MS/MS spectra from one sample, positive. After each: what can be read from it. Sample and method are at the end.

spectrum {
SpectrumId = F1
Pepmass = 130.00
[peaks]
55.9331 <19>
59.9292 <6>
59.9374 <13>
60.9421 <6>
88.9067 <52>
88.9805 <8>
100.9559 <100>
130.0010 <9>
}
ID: Reads as inorganic or metal-containing ion. RT 170 s.

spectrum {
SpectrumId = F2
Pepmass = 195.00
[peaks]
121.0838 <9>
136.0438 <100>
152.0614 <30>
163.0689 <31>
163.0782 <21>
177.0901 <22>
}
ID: Reads as inorganic or metal-containing ion. This scan alone may not settle the call. RT 170 s.

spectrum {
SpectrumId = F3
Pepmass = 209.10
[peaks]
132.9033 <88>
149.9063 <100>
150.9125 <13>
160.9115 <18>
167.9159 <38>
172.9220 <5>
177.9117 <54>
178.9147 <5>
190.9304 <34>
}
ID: Reads as inorganic or metal-containing ion. RT 171 s.

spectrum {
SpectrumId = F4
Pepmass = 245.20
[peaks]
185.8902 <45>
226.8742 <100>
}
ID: Reads as inorganic or metal-containing ion. This scan alone may not settle the call. RT 171 s.

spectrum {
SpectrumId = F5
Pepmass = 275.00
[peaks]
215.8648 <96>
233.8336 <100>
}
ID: Reads as inorganic or metal-containing ion. This scan alone may not settle the call. RT 171 s.

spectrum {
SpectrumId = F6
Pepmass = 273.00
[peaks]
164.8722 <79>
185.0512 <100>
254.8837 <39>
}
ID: Reads as inorganic or metal-containing ion. This scan alone may not settle the call. RT 171 s.

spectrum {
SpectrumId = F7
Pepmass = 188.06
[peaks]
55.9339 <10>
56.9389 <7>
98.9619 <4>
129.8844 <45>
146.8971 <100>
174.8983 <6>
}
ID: Reads as inorganic or metal-containing ion. This scan alone may not settle the call. RT 171 s.

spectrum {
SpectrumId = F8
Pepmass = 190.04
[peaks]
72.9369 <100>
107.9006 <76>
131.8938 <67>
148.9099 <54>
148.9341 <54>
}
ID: Reads as inorganic or metal-containing ion. This scan alone may not settle the call. RT 171 s.

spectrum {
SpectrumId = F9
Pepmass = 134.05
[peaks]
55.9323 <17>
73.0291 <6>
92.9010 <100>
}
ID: Reads as inorganic or metal-containing ion. This scan alone may not settle the call. RT 172 s.

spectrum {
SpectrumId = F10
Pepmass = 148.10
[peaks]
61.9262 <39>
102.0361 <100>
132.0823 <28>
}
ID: Reads as inorganic or metal-containing ion. This scan alone may not settle the call. RT 172 s.

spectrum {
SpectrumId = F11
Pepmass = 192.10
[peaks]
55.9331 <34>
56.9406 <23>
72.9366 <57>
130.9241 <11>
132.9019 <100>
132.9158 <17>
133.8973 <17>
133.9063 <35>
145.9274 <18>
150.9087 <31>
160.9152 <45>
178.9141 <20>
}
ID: Reads as inorganic or metal-containing ion. The spectrum may be mixed. RT 172 s.

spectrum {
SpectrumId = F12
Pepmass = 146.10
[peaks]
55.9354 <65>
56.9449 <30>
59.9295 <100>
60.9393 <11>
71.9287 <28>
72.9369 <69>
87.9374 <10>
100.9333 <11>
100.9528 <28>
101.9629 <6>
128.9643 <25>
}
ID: Reads as inorganic or metal-containing ion. RT 172 s.

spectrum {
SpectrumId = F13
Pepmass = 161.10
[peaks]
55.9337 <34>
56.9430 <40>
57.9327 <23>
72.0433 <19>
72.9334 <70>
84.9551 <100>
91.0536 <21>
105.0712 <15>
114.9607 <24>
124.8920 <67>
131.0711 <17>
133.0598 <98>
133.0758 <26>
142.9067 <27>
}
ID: Reads as inorganic or metal-containing ion. This scan alone may not settle the call. RT 172 s.

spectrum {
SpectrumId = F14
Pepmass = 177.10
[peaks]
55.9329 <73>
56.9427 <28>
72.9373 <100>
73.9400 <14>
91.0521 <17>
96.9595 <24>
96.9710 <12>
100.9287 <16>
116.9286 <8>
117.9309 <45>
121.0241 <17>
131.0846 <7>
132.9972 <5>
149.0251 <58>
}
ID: Reads as inorganic or metal-containing ion. RT 172 s.

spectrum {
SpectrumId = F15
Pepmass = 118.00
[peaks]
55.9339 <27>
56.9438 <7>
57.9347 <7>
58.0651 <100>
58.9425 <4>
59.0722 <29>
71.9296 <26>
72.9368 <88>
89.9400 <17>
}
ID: Reads as inorganic or metal-containing ion. RT 172 s.

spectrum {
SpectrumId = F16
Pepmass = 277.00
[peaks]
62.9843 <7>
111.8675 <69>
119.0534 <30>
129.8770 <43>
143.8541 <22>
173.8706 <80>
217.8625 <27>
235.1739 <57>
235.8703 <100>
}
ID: Reads as inorganic or metal-containing ion. This scan alone may not settle the call. RT 173 s.

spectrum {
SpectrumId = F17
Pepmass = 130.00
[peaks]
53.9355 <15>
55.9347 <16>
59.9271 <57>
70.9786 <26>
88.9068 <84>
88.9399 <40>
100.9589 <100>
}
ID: Reads as inorganic or metal-containing ion. RT 173 s.

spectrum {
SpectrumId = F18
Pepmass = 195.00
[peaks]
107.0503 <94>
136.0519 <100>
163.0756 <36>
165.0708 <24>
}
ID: Reads as inorganic or metal-containing ion. This scan alone may not settle the call. RT 173 s.

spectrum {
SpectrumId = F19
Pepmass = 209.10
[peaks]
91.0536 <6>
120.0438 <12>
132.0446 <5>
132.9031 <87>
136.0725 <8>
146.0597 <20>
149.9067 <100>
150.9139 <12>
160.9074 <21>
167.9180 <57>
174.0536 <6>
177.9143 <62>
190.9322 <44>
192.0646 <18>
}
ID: Reads as inorganic or metal-containing ion. RT 173 s.

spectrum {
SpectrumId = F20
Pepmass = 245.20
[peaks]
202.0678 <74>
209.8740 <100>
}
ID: Reads as inorganic or metal-containing ion. This scan alone may not settle the call. RT 173 s.

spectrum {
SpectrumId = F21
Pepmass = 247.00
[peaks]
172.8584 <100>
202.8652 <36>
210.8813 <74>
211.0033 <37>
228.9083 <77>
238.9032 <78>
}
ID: Reads as inorganic or metal-containing ion. This scan alone may not settle the call. RT 173 s.

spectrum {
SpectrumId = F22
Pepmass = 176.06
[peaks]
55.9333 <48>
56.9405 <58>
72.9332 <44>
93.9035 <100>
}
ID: Reads as inorganic or metal-containing ion. This scan alone may not settle the call. RT 174 s.

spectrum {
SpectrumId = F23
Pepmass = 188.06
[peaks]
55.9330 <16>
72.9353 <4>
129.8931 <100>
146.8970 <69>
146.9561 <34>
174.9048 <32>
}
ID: Reads as inorganic or metal-containing ion. RT 174 s.

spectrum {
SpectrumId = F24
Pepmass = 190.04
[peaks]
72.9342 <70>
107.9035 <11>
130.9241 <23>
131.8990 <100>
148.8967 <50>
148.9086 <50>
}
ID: Reads as inorganic or metal-containing ion. RT 174 s.

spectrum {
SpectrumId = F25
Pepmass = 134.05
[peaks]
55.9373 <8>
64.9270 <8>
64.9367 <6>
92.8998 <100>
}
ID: Reads as inorganic or metal-containing ion. RT 174 s.

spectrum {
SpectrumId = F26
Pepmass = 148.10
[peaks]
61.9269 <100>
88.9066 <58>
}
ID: Reads as inorganic or metal-containing ion. This scan alone may not settle the call. The spectrum may be mixed. RT 174 s.

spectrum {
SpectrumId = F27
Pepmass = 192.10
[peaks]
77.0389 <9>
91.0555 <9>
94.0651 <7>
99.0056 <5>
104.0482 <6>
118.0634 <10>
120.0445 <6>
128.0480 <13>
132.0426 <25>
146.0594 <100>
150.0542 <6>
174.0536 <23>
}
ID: Reads as inorganic or metal-containing ion. This scan alone may not settle the call. RT 174 s.

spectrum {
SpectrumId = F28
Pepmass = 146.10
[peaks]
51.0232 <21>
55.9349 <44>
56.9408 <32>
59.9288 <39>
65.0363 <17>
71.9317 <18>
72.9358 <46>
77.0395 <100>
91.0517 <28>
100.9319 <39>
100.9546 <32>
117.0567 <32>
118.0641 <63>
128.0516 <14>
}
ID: Reads as inorganic or metal-containing ion. This scan alone may not settle the call. RT 175 s.

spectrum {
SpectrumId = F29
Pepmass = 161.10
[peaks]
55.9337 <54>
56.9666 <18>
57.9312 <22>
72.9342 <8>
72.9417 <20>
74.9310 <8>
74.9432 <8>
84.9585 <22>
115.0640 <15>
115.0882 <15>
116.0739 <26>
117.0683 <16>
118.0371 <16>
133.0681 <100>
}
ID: Reads as inorganic or metal-containing ion. This scan alone may not settle the call. RT 175 s.

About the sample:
Mass spectrometer: ABI Sciex 5600 TripleTOF
Study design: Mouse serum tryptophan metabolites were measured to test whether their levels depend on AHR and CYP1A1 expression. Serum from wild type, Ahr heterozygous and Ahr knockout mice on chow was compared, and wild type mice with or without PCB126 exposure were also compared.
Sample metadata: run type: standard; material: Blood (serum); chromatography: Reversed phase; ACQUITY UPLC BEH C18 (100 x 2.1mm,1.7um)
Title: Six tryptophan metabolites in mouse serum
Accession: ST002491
